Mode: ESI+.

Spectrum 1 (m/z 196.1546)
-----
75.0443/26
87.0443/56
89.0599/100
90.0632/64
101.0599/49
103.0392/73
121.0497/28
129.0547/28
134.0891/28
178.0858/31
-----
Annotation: Tentative composition C8H22NO4+. Estimated probability 0.53. Retention time: 1.0 min.
Peak assignments: 75.0443 = C3H7O2+ (C5H15NO2 lost); 87.0443 = C4H7O2+ (C4H15NO2 lost); 89.0599 = C4H9O2+ (C4H13NO2 lost); 101.0599 = C5H9O2+ (C3H13NO2 lost); 103.0392 = C4H7O3+ (C4H15NO lost)

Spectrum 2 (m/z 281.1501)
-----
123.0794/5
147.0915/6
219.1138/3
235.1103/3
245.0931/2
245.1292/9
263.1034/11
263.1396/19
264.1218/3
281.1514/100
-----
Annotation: Tentative composition C14H21N2O4+. Estimated probability 0.54. Retention time: 1.1 min.
Peak assignments: 147.0915 = C9H11N2+ (C5H10O4 lost); 219.1138 = C12H15N2O2+ (C2H6O2 lost); 245.1292 = C14H17N2O2+ (2 H2O lost); 263.1396 = C14H19N2O3+ (H2O lost); 281.1514 = C14H21N2O4+ (precursor)

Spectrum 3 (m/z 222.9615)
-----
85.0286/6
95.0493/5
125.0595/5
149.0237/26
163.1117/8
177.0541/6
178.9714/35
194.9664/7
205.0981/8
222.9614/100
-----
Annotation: Precursor loses CO to 194.9664, CO2 to 178.9714. No confident formula. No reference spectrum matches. Retention time: 0.9 min.

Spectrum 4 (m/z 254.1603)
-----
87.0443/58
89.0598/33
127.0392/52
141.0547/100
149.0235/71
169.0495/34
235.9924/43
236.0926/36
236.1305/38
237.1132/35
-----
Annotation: Composition C10H24NO6+; not identified further. This scan alone may not settle the call. Retention time: 0.9 min.

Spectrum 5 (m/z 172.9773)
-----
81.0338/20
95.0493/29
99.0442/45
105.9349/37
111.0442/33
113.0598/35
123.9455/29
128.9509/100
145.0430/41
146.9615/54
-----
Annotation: Reads as iron adduct ion (FeC4H7NO3+). Estimated probability 0.93. Retention time: 0.9 min.

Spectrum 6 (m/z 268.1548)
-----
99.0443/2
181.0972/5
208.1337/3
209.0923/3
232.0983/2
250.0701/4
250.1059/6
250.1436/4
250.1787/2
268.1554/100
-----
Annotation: Tentative composition C14H22NO4+. Estimated probability 0.58. Retention time: 1.0 min.
Peak assignments: 99.0443 = C5H7O2+ (C9H15NO2 lost); 208.1337 = C12H18NO2+ (C2H4O2 lost); 250.1436 = C14H20NO3+ (H2O lost); 268.1554 = C14H22NO4+ (precursor)

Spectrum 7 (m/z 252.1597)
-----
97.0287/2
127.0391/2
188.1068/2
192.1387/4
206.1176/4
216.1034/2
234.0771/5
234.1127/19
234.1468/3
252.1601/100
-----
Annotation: Tentative composition C14H22NO3+. Retention time: 1.1 min.

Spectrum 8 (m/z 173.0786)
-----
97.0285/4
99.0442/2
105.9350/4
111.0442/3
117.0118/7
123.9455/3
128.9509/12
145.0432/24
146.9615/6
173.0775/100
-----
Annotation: Tentative composition C6H14NaO4+. This scan alone may not settle the call. Retention time: 0.9 min.

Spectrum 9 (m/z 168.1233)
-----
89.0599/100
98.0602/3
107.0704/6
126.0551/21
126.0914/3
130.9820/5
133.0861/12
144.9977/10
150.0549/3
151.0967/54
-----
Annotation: [M+NH4]+ of C6H14O4, probably Triethylene glycol, OCCOCCOCCO. Class: Organooxygen compounds. Estimated probability 0.80. Retention time: 0.9 min.
Candidates for C6H14O4 [M+NH4]+, with the chance of each: Triethylene glycol, OCCOCCOCCO (0.80); not listed (0.20)
Peak assignments: 89.0599 = C4H9O2+ from *CCOCCO; 107.0704 = C4H11O3+ from *OCCOCCO; 133.0861 = C6H13O3+ (H2O + NH3 lost); 151.0967 = C6H15O4+ (NH3 lost)

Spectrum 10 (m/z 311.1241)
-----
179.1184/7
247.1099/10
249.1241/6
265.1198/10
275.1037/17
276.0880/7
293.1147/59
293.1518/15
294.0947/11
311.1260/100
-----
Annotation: C14H19N2O6+; most likely C14H18N2O6 as [M+H]+. No structure assigned. Retention time: 1.1 min.

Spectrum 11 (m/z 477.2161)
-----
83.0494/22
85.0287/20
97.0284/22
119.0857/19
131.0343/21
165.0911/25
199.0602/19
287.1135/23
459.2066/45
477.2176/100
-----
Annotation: Precursor loses H2O to 459.2066. Fragments with one fitting formula: 131.0343 C5H7O4+, 119.0857 C9H11+, 97.0284 C5H5O2+, 85.0287 C4H5O2+, 83.0494 C5H7O+. Tentative formulas, best first: C22H37O9S+, score 0.35. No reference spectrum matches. Retention time: 1.0 min.

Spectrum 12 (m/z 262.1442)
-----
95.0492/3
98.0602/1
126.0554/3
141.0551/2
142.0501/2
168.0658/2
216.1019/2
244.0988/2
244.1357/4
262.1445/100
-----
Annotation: Tentative composition C15H20NO3+. Estimated probability 0.76. Retention time: 1.0 min.
Peak assignments: 95.0492 = C6H7O+ (C9H13NO2 lost); 98.0602 = C5H8NO+ (C10H12O2 lost); 126.0554 = C6H8NO2+ (C9H12O lost); 141.0551 = C7H9O3+ (C8H11N lost); 142.0501 = C6H8NO3+ (C9H12 lost); 168.0658 = C8H10NO3+ (C7H10 lost); 216.1019 = C13H14NO2+ (C2H6O lost); 262.1445 = C15H20NO3+ (precursor)

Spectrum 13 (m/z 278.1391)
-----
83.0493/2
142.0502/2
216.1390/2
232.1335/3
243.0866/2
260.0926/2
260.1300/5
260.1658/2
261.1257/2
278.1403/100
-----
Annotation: Composition C15H20NO4+; not identified further. Estimated probability 0.92. Retention time: 1.1 min.
Peak assignments: 83.0493 = C5H7O+ (C10H13NO3 lost); 142.0502 = C6H8NO3+ (C9H12O lost); 216.1390 = C14H18NO+ (CH2O3 lost); 232.1335 = C14H18NO2+ (CH2O2 lost); 278.1403 = C15H20NO4+ (precursor)

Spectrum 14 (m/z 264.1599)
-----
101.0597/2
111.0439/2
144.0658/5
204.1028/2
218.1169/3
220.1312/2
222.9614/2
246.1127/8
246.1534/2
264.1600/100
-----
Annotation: Composition C15H22NO3+; not identified further. Estimated probability 0.91. Retention time: 1.1 min.
Peak assignments: 101.0597 = C5H9O2+ (C10H13NO lost); 111.0439 = C6H7O2+ (C9H15NO lost); 144.0658 = C6H10NO3+ (C9H12 lost); 204.1028 = C12H14NO2+ (C3H8O lost); 264.1600 = C15H22NO3+ (precursor)

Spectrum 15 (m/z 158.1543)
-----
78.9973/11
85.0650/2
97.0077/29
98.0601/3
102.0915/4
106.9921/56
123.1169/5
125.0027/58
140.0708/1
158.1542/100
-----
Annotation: Composition C9H20NO+; not identified further. This scan alone may not settle the call. Much of the strong signal is not assigned to this ion. Retention time: 0.9 min.

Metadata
Source given for the study: environmental samples
Instrument: Q Exactive
Study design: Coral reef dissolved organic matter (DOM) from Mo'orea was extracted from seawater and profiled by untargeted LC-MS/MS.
Material: seawater DOM (PPL extract)
Method: Q Exactive LC-MS/MS, PPL extract
Setting: coral reef, Mo'orea
Dataset: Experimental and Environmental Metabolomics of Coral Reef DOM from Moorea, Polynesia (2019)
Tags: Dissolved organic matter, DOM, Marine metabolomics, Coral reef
